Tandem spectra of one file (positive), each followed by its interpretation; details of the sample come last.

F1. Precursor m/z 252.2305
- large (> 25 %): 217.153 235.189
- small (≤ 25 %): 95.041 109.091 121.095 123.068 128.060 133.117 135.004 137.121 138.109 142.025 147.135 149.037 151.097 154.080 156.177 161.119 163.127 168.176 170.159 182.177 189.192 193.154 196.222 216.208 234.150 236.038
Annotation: The ion is C16H30NO+. This scan alone may not settle the call. Some main peaks are unassigned, so the spectrum may be mixed. Elutes at 634 s.

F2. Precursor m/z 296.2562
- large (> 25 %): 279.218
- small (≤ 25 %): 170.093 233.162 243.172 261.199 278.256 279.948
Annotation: The ion is C18H34NO2+. This scan alone may not settle the call. Elutes at 625 s.

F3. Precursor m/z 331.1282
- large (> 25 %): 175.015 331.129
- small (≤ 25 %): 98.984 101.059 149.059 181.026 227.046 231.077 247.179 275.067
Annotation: Ion formula probably C15H24O6P+. Elutes at 566 s.
Possible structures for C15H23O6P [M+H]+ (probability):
  0.15 CCCCOP(=O)(OCC1(CO)COC1)Oc1ccccc1 (in silico)
  0.85 something else
Fragment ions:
  m/z 101.059 C5H9O2+
  m/z 175.015 C6H8O4P+ (loss of C9H16O2)
  m/z 227.046 C10H12O4P+ (loss of C5H12O2)
  m/z 231.077 C10H16O4P+ (loss of C5H8O2)
  m/z 275.067 C11H16O6P+ (loss of C4H8)
  m/z 331.129 precursor

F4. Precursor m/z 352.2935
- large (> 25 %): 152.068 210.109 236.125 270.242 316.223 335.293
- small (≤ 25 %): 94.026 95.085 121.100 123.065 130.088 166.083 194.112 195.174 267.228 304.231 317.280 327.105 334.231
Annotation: Ion formula probably C20H38N3O2+. This scan alone may not settle the call. Elutes at 655 s.

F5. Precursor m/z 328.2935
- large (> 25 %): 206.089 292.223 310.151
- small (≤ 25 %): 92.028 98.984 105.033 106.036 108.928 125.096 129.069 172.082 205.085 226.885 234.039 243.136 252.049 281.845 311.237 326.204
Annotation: Small ions: 125.096 C8H13O+. Elutes at 659 s.

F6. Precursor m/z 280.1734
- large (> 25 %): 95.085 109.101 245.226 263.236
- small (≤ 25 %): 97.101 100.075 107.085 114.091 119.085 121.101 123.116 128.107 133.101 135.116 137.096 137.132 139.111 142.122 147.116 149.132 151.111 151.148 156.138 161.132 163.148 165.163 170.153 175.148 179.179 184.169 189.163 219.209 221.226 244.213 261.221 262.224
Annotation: Small ions: 170.153 C10H20NO+, 165.163 C12H21+, 163.148 C12H19+, 161.132 C12H17+, 156.138 C9H18NO+, 151.148 C11H19+, 151.111 C10H15O+, 149.132 C11H17+, 147.116 C11H15+, 142.122 C8H16NO+, 139.111 C9H15O+, 137.132 C10H17+, 137.096 C9H13O+, 135.116 C10H15+, 133.101 C10H13+, 128.107 C7H14NO+, 123.116 C9H15+, 121.101 C9H13+, 119.085 C9H11+, 114.091 C6H12NO+, 109.101 C8H13+, 107.085 C8H11+, 100.075 C5H10NO+, 97.101 C7H13+, 95.085 C7H11+. Elutes at 607 s.

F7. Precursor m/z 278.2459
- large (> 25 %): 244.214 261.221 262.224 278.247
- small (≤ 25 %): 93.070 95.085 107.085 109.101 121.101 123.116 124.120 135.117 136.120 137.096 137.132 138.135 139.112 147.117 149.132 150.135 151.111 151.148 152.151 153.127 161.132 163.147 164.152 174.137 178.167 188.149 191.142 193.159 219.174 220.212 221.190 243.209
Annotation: Ion formula probably C18H32NO+. Elutes at 662 s.
Fragment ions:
  m/z 93.070 C7H9+ (loss of C11H23NO)
  m/z 95.085 C7H11+ (loss of C11H21NO)
  m/z 109.101 C8H13+ (loss of C10H19NO)
  m/z 121.101 C9H13+ (loss of C9H19NO)
  m/z 123.116 C9H15+ (loss of C9H17NO)
  m/z 135.117 C10H15+ (loss of C8H17NO)
  m/z 137.096 C9H13O+ (loss of C9H19N)
  m/z 137.132 C10H17+ (loss of C8H15NO)
  m/z 139.112 C9H15O+ (loss of C9H17N)
  m/z 147.117 C11H15+ (loss of C7H17NO)
  m/z 149.132 C11H17+ (loss of C7H15NO)
  m/z 151.111 C10H15O+ (loss of C8H17N)
  m/z 151.148 C11H19+ (loss of C7H13NO)
  m/z 161.132 C12H17+ (loss of C6H15NO)
  m/z 163.147 C12H19+ (loss of C6H13NO)
  m/z 191.142 C13H19O+ (loss of C5H13N)
  m/z 193.159 C13H21O+ (loss of C5H11N)
  m/z 219.174 C15H23O+ (loss of C3H9N)
  m/z 243.209 C18H27+ (loss of H2O + NH3)
  m/z 261.221 C18H29O+ (loss of NH3)
  m/z 278.247 precursor

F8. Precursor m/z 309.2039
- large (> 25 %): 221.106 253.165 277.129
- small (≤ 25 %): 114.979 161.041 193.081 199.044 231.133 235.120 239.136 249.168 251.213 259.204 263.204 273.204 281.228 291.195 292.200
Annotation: The ion is C18H29O4+. This scan alone may not settle the call. Some main peaks are unassigned, so the spectrum may be mixed. Elutes at 662 s.

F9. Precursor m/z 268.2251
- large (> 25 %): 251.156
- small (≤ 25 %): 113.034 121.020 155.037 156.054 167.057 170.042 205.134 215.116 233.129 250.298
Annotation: The ion is C16H30NO2+. This scan alone may not settle the call. Some main peaks are unassigned, so the spectrum may be mixed. Elutes at 587 s.

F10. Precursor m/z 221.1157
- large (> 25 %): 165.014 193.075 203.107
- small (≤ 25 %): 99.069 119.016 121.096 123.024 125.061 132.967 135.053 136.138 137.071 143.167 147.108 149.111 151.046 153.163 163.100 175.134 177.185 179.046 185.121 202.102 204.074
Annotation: The ion is C13H17O3+. This scan alone may not settle the call. Some main peaks are unassigned, so the spectrum may be mixed. Elutes at 614 s.

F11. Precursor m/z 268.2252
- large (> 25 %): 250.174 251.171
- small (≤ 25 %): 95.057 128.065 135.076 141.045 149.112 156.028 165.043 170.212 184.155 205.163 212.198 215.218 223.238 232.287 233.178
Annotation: The ion is C16H30NO2+. This scan alone may not settle the call. Some main peaks are unassigned, so the spectrum may be mixed. Elutes at 652 s.

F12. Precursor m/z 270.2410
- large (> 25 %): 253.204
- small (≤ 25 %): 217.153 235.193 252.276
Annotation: The ion is C16H32NO2+. This scan alone may not settle the call. Elutes at 580 s.

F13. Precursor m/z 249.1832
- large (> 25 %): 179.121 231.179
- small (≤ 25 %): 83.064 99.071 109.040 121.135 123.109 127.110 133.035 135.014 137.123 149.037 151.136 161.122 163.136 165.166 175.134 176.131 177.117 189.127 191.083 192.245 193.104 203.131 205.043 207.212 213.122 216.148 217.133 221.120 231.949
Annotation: The ion is C16H25O2+. This scan alone may not settle the call. Some main peaks are unassigned, so the spectrum may be mixed. Elutes at 597 s.

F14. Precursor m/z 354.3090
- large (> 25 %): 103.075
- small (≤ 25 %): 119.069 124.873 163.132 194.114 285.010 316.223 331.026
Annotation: Reads as siloxane background ion. This scan alone may not settle the call. Elutes at 654 s.

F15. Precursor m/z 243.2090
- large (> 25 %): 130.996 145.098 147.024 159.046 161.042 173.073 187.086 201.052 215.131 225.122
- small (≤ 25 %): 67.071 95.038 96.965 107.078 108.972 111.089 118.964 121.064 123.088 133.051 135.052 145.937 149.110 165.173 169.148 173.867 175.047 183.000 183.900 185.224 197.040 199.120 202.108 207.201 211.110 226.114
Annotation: The ion is C18H27+. This scan alone may not settle the call. Some main peaks are unassigned, so the spectrum may be mixed. Elutes at 635 s.

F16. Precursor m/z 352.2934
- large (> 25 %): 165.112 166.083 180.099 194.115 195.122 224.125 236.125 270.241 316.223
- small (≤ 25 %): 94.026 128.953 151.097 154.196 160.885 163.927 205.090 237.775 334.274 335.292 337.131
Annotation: The ion is C20H38N3O2+. This scan alone may not settle the call. Some main peaks are unassigned, so the spectrum may be mixed. Elutes at 597 s.

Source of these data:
Species: Homo sapiens
Mass spectrometer: LTQ Orbitrap Velos
Study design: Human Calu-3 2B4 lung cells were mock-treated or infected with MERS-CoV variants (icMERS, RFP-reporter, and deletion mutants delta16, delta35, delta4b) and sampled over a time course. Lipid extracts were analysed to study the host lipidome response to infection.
Sample: method: lipidomics, positive mode; material: Calu-3 2B4 cells; treatment: icMERS-CoV infection; time: 24 hours
Title: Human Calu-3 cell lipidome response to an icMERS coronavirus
